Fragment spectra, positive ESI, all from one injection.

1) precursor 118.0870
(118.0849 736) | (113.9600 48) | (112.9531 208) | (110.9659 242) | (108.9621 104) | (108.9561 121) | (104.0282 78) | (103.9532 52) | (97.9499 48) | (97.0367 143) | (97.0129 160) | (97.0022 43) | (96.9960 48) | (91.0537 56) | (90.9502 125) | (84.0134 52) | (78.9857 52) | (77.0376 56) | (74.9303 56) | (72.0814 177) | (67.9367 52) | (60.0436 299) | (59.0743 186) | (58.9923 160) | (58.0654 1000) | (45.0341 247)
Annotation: Neutral losses: CH2O2 to 72.0814, C2H4O2 to 58.0654. Small ions: 72.0814 C4H10N+, 58.0654 C3H8N+, 45.0341 C2H5O+. No confident formula. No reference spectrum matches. Observed at 7.0 min.

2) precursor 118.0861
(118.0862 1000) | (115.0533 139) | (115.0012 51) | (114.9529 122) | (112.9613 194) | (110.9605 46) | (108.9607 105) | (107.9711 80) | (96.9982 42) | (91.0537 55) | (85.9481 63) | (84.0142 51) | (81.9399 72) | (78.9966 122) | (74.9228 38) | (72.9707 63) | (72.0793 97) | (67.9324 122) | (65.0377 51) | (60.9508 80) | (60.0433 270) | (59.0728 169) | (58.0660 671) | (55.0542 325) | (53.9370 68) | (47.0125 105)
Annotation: Composition C5H12NO2+; not identified further. Observed at 6.8 min.

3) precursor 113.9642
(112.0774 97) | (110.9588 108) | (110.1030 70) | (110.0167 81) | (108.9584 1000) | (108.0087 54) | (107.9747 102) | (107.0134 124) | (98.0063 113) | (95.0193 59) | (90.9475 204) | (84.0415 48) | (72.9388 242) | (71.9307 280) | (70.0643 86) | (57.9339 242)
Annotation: Likely inorganic or metal-containing ion. Observed at 7.0 min.

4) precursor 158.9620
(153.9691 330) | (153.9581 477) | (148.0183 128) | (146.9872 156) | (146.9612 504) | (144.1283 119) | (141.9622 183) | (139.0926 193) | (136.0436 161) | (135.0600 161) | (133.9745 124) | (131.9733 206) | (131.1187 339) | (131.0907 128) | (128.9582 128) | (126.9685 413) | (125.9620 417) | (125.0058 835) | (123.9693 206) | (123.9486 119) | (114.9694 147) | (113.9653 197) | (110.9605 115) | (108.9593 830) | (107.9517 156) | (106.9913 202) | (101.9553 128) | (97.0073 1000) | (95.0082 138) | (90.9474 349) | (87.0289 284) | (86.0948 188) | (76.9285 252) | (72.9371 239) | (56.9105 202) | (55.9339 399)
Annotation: Likely inorganic or metal-containing ion. Observed at 7.1 min.

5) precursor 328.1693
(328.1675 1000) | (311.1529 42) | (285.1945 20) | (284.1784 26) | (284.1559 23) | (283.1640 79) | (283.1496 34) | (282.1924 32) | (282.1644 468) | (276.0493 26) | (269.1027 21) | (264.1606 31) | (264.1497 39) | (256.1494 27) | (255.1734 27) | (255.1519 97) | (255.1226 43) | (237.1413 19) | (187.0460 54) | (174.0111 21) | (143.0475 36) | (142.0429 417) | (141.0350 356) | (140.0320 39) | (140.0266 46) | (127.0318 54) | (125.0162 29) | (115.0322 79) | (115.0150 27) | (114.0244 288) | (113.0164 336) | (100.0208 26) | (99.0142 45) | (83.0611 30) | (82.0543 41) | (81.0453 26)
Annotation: Neutral losses: CH2O2 to 282.1644. Small ions: 83.0611 C4H7N2+, 81.0453 C4H5N2+. No confident formula. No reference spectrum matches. Observed at 6.8 min.

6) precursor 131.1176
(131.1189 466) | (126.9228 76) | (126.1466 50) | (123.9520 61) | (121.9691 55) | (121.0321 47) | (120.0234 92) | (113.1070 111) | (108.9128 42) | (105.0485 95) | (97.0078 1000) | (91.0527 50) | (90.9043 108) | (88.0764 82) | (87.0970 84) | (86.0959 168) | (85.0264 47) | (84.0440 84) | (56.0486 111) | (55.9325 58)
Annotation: C6H15N2O+; most likely C6H14N2O as [M+H]+. No structure assigned. Much of the strong signal is not assigned to this ion. Observed at 7.0 min.

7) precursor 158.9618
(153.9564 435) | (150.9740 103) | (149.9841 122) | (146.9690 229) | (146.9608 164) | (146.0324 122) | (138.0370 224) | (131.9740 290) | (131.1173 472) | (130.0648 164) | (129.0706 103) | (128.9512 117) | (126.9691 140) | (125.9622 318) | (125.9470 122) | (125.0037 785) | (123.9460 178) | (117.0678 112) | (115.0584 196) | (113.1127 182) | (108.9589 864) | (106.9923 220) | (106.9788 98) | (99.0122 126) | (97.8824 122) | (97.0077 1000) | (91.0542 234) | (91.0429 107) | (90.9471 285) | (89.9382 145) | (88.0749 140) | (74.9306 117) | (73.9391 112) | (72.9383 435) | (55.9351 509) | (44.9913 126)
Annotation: Likely inorganic or metal-containing ion. Observed at 7.0 min.

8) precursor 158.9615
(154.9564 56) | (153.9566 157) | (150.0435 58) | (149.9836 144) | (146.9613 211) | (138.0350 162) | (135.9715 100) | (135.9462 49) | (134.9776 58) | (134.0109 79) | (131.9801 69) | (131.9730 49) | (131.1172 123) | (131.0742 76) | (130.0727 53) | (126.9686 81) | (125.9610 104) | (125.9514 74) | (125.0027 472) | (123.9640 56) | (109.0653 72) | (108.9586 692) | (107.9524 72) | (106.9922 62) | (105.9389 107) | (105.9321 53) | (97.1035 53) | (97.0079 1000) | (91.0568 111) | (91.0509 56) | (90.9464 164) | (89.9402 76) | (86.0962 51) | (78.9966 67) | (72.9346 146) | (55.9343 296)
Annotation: Likely inorganic or metal-containing ion. Observed at 7.0 min.

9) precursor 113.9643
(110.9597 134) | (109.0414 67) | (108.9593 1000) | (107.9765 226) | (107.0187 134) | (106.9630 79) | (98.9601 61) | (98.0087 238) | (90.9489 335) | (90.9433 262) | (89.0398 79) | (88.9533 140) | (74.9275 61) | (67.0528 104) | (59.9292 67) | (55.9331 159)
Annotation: Likely inorganic or metal-containing ion. Observed at 6.7 min.

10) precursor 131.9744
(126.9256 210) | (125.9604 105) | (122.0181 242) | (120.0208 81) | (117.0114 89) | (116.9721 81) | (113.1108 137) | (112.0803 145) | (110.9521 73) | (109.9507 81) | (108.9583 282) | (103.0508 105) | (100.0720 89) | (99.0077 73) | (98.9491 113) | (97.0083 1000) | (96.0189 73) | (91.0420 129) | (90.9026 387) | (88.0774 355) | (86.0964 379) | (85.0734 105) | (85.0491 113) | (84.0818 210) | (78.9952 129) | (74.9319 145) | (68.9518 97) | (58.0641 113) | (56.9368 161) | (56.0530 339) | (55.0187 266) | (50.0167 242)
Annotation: No confident formula. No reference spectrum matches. Observed at 6.8 min.

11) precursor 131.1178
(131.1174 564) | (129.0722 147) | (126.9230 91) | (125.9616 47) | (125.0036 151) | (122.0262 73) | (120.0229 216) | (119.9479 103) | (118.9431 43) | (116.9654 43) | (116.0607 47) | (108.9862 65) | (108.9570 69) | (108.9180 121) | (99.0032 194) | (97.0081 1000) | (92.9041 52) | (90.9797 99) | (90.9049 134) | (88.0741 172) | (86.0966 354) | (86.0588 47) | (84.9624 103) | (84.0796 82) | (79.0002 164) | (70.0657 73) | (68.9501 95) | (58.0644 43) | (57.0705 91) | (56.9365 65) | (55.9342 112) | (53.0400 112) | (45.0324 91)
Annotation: Tentative composition C6H15N2O+. Much of the strong signal is not assigned to this ion. Observed at 6.9 min.

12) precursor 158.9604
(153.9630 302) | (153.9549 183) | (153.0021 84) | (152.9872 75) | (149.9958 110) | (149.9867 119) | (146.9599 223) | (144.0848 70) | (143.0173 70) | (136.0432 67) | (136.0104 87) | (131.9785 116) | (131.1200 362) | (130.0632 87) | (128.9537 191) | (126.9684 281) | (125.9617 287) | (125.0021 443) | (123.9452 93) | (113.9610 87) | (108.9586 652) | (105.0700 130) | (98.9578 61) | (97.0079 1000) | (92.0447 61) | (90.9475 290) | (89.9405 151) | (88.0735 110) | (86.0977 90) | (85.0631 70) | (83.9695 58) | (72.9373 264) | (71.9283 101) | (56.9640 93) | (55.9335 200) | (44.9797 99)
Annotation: Likely inorganic or metal-containing ion. Observed at 6.8 min.

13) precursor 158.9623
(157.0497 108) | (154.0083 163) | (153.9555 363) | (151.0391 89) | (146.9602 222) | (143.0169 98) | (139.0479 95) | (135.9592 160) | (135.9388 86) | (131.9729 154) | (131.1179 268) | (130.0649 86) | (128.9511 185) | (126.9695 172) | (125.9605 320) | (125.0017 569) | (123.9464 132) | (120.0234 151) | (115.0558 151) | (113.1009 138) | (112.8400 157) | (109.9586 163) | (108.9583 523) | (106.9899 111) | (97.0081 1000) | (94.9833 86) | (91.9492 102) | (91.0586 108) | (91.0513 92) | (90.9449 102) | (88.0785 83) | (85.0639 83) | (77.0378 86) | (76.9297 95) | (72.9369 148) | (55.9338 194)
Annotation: Likely inorganic or metal-containing ion. Observed at 6.7 min.

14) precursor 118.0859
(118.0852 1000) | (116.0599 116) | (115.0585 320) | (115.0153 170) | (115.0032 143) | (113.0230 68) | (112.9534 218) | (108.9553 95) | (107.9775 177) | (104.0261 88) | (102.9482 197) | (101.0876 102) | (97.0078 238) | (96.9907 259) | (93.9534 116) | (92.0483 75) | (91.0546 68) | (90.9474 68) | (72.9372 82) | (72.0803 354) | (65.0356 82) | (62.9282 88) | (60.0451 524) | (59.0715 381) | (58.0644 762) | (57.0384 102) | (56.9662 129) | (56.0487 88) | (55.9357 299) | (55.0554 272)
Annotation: Composition C5H12NO2+; not identified further. Observed at 6.8 min.

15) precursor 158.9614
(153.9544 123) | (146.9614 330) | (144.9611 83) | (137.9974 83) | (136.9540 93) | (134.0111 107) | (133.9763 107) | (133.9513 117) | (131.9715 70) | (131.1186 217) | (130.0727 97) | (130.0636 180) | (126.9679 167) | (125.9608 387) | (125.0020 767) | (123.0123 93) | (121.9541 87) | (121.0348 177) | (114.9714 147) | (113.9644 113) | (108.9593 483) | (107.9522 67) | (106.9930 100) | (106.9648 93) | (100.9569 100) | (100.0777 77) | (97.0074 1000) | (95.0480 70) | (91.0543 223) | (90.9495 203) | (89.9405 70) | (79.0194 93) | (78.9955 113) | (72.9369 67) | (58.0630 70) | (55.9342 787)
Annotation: Likely inorganic or metal-containing ion. Observed at 6.8 min.

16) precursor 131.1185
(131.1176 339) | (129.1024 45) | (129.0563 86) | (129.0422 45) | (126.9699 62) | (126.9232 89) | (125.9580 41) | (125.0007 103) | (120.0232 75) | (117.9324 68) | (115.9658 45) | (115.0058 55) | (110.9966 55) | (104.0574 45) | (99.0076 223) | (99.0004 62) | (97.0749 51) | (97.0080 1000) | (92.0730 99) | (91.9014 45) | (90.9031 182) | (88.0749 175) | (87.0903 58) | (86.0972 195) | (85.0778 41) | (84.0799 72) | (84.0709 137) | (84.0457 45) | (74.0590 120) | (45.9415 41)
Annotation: Neutral losses: CH3NO to 86.0972. Small ions: 86.0972 C5H12N+. Possible markers: 86.0972 (leucine or isoleucine immonium). No confident formula. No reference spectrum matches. Observed at 6.9 min.

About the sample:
Source: Dictyotales
Instrument: UHPLC-ESI-MS qTof
Preparation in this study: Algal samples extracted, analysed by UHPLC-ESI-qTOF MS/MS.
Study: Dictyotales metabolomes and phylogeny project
